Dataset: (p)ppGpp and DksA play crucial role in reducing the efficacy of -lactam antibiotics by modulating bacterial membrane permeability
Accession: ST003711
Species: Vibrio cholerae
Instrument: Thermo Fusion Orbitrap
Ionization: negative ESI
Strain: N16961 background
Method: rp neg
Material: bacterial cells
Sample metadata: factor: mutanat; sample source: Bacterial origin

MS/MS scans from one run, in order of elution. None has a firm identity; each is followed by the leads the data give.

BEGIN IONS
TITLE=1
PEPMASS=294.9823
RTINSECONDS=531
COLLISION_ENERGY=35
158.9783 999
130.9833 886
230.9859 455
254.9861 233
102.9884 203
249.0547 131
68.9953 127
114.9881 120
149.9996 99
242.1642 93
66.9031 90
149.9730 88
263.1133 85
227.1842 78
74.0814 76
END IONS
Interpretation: Reads as inorganic or metal-containing ion. Confidence 0.80. The spectrum may be mixed.

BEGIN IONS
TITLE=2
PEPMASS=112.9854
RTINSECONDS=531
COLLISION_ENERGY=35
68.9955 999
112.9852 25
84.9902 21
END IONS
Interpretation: Mass differences fit CO2 to 68.9955. Likely Trifluoroacetic acid, O=C(O)C(F)(F)F (C2HF3O2, [M-H]-). Confidence 0.81.
Possible structures for C2HF3O2 [M-H]- (probability): Trifluoroacetic acid, O=C(O)C(F)(F)F: 0.81; something else: 0.19

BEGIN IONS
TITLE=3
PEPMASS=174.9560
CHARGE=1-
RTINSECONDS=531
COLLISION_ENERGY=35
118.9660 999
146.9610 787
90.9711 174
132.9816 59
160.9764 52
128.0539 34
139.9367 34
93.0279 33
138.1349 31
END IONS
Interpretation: Likely calcium adduct ion: CaC3H3O6-. Confidence 0.89.
